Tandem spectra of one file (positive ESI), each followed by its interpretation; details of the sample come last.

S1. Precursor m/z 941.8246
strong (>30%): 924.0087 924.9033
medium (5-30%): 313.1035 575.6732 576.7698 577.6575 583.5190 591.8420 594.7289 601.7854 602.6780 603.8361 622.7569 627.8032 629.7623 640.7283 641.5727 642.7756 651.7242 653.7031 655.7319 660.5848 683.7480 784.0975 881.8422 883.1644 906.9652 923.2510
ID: Best ion formula, uncertain: C59H109N2O6+. This ion alone may not settle the call. RT 27.8 min.

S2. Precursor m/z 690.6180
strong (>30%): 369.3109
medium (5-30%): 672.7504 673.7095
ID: Best ion formula, uncertain: C47H80NO2+. A better scan would help confirm this. Much of the strong signal is not assigned to this ion. RT 28.2 min.

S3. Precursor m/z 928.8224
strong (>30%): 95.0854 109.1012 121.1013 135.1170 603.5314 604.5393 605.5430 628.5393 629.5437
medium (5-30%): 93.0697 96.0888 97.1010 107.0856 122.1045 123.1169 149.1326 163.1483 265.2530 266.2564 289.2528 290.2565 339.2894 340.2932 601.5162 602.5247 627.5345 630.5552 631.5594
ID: The ion is C59H108NO6+. The selected precursor is its M+2 isotope peak. RT 27.9 min.

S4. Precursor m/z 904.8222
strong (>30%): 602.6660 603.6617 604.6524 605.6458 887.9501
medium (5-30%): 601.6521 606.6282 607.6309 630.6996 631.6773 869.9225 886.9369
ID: The ion is C57H108NO6+. The selected precursor is its M+2 isotope peak. RT 28.3 min.

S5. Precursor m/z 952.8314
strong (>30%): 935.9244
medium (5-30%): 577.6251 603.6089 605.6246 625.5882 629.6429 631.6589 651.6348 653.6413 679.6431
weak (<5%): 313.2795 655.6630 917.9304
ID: Best ion formula, uncertain: C61H110NO6+. A better scan would help confirm this. RT 28.1 min.

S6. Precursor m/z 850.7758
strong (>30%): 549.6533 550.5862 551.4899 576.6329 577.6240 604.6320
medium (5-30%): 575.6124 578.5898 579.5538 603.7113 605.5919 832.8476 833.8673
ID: Best ion formula, uncertain: C53H102NO6+. The selected precursor is its M+2 isotope peak. RT 27.7 min.

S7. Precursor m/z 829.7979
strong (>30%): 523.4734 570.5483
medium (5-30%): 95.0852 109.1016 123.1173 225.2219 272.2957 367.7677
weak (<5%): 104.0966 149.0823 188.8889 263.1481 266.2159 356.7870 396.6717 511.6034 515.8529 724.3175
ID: By mass alone: 123.1173 C9H15+, 109.1016 C8H13+, 95.0852 C7H11+. RT 27.6 min.

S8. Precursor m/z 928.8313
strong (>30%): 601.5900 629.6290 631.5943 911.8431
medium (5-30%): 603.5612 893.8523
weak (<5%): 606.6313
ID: Best ion formula, uncertain: C59H110NO6+. RT 28.2 min.

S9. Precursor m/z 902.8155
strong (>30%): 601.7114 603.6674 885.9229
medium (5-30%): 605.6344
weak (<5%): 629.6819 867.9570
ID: Best ion formula, uncertain: C57H108NO6+. RT 28.3 min.

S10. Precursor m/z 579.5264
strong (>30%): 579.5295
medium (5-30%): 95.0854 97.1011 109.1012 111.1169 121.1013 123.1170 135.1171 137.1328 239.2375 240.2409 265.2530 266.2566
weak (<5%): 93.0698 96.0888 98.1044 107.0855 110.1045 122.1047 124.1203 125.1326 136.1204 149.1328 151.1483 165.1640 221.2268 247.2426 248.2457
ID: By mass alone: 165.1640 C12H21+, 151.1483 C11H19+, 149.1328 C11H17+, 137.1328 C10H17+, 135.1171 C10H15+, 125.1326 C9H17+, 123.1170 C9H15+, 121.1013 C9H13+, 111.1169 C8H15+, 109.1012 C8H13+, 107.0855 C8H11+, 97.1011 C7H13+, 95.0854 C7H11+, 93.0698 C7H9+. RT 28.3 min.

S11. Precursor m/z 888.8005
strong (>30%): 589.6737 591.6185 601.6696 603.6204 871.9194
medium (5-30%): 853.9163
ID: Best ion formula, uncertain: C56H106NO6+. RT 27.9 min.

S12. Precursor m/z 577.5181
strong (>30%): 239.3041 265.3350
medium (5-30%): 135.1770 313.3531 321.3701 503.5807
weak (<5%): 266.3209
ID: The ion is C37H69O4+. A better scan would help confirm this. RT 28.1 min.

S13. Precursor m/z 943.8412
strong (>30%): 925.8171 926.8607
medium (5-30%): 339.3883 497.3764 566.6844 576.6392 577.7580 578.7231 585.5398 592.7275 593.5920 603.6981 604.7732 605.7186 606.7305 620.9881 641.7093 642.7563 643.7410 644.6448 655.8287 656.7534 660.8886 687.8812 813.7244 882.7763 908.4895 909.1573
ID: Best ion formula, uncertain: C59H111N2O6+. This ion alone may not settle the call. RT 28.2 min.

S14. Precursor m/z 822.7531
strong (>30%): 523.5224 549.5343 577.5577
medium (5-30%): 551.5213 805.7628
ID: Best ion formula, uncertain: C51H100NO6+. A better scan would help confirm this. RT 27.7 min.

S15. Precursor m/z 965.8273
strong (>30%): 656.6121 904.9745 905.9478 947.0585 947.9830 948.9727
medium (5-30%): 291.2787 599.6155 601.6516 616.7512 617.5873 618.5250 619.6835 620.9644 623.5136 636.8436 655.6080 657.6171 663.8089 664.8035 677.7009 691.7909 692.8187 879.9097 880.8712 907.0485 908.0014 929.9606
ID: Best ion formula, uncertain: C61H109N2O6+. This ion alone may not settle the call. RT 27.6 min.

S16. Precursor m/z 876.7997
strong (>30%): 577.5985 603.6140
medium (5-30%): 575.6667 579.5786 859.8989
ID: Best ion formula, uncertain: C55H106NO6+. RT 28.3 min.

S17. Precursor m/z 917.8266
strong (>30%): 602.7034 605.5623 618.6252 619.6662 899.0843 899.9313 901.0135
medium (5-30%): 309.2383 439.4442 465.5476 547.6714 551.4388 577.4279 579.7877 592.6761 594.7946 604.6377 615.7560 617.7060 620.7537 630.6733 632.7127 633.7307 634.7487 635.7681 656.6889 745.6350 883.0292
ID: Best ion formula, uncertain: C57H109N2O6+. This ion alone may not settle the call. RT 28.2 min.

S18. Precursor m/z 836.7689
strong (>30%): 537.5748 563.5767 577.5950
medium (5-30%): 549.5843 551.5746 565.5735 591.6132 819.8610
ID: Best ion formula, uncertain: C52H102NO6+. A better scan would help confirm this. RT 27.9 min.

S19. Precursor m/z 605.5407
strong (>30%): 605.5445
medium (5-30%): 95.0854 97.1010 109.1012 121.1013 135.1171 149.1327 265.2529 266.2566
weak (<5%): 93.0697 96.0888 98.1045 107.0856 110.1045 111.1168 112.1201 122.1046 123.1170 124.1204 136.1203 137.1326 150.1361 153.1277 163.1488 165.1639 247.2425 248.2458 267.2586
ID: By mass alone: 165.1639 C12H21+, 163.1488 C12H19+, 153.1277 C10H17O+, 149.1327 C11H17+, 137.1326 C10H17+, 135.1171 C10H15+, 123.1170 C9H15+, 121.1013 C9H13+, 111.1168 C8H15+, 109.1012 C8H13+, 107.0856 C8H11+, 97.1010 C7H13+, 95.0854 C7H11+, 93.0697 C7H9+. RT 28.2 min.

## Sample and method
Species: Homo sapiens
Acquired on: LTQ Velos ETD
Study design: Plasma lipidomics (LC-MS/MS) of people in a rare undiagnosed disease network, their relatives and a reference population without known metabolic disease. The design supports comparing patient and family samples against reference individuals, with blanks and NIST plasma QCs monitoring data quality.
Method: LC-MS/MS lipidomics positive mode
Clinical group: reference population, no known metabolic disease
Material: blood plasma
Dataset: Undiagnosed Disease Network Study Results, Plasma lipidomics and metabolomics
